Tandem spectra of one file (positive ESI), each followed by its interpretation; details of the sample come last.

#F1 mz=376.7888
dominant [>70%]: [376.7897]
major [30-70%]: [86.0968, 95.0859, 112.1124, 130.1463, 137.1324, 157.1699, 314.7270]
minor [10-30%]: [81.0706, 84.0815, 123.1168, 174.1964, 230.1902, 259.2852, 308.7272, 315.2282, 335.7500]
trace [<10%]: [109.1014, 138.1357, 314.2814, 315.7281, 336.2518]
Mass differences fit C5H8 to 308.7272. Small ions: 174.1964 C9H24N3+, 157.1699 C9H21N2+, 112.1124 C7H14N+, 109.1014 C8H13+, 95.0859 C7H11+, 86.0968 C5H12N+, 84.0815 C5H10N+, 81.0706 C6H9+. No formula scored well. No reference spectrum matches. Retention 8.0 min.

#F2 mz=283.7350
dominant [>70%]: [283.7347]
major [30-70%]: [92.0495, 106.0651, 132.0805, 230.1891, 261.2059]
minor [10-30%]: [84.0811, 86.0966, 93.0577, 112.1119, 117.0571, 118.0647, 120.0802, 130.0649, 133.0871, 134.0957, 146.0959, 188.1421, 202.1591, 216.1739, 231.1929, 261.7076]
No formula scored well. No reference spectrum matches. Retention 7.8 min.

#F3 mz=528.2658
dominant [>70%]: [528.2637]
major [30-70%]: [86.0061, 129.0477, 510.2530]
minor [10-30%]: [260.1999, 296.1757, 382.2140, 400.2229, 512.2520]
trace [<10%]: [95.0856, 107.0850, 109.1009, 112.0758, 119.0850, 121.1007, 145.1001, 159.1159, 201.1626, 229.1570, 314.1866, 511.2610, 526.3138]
Mass differences fit H2O to 510.2530. Small ions: 119.0850 C9H11+, 109.1009 C8H13+, 95.0856 C7H11+. No formula scored well. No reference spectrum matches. Retention 7.9 min.

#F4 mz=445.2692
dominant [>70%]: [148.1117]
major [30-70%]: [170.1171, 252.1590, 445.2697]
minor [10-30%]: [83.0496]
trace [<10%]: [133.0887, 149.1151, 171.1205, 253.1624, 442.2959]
Ion formula probably C25H37N2O5+. (p = 0.66). Retention 8.0 min.
Peak formulas, by exact mass: 445.2697: C25H37N2O5+ precursor; 252.1590: C14H22NO3+ (C11H15NO2 lost); 170.1171: C9H16NO2+; 148.1117: C10H14N+; 83.0496: C5H7O+

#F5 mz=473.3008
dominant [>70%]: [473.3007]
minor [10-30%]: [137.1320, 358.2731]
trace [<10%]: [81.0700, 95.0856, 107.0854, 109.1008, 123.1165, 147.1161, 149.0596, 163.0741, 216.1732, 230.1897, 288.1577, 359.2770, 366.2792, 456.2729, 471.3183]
Ion formula probably C27H41N2O5+. (p = 0.80). Retention 8.0 min.
Peak formulas, by exact mass: 473.3007: C27H41N2O5+ precursor; 456.2729: C27H38NO5+ (NH3 lost); 366.2792: C25H36NO+ (C2H5NO4 lost); 358.2731: C23H36NO2+ (C4H5NO3 lost); 288.1577: C17H22NO3+ (C10H19NO2 lost); 230.1897: C16H24N+; 216.1732: C15H22N+; 163.0741: C10H11O2+; 149.0596: C9H9O2+; 147.1161: C11H15+; 109.1008: C8H13+; 107.0854: C8H11+; 95.0856: C7H11+; 81.0700: C6H9+

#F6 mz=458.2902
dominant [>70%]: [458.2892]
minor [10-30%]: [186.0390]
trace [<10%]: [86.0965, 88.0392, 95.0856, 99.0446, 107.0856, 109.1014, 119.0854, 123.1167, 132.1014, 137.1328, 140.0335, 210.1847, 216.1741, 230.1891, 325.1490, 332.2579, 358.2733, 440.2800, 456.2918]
Ion formula probably C27H40NO5+. This scan alone may not settle the call. (p = 0.67). Retention 7.9 min.
Peak formulas, by exact mass: 458.2892: C27H40NO5+ precursor; 440.2800: C27H38NO4+ (H2O lost); 358.2733: C23H36NO2+ (C4H4O3 lost); 332.2579: C21H34NO2+ (C6H6O3 lost); 230.1891: C16H24N+; 216.1741: C15H22N+; 210.1847: C13H24NO+; 186.0390: C7H8NO5+; 140.0335: C6H6NO3+; 132.1014: C6H14NO2+; 119.0854: C9H11+; 109.1014: C8H13+; 107.0856: C8H11+; 99.0446: C5H7O2+; 95.0856: C7H11+; 88.0392: C3H6NO2+; 86.0965: C5H12N+

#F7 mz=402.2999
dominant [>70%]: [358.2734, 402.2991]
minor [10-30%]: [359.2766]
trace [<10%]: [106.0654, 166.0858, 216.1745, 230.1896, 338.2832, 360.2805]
Tentative formulas, best first: C25H40NO3+, score 0.48. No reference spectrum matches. Retention 7.8 min.

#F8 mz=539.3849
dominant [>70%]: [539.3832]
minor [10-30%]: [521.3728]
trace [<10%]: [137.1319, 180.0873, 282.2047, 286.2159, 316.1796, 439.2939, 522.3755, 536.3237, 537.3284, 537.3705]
Ion formula probably C33H51N2O4+. This scan alone may not settle the call. (p = 0.78). Retention 7.9 min.
Ranked candidates for C33H50N2O4 [M+H]+: CCCCCCOc1ccc(C(CCCCCCCC(=NO)c2ccc(OCCCCCC)cc2)=NO)cc1 (0.18); COc1cc(C=NNC(=O)CCC(C)C2CCC3C4C(O)CC5CC(O)CCC5(C)C4CCC23C)ccc1C (0.03); other (0.79)
Peak formulas, by exact mass: 539.3832: C33H51N2O4+ precursor; 521.3728: C33H49N2O3+ (H2O lost); 439.2939: C27H39N2O3+ (C6H12O lost); 286.2159: C19H28NO+; 282.2047: C16H28NO3+

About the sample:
Sample origin: Tethya (sponge)
Preparation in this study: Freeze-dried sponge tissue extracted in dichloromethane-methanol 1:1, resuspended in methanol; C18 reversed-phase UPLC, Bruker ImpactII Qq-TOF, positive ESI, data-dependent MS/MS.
Sample: method: C18 reversed phase, positive ESI, Bruker ImpactII Qq-TOF; setting: Solomon Islands; material: frozen sponge tissue; extract: dichloromethane-methanol (1:1)
Title: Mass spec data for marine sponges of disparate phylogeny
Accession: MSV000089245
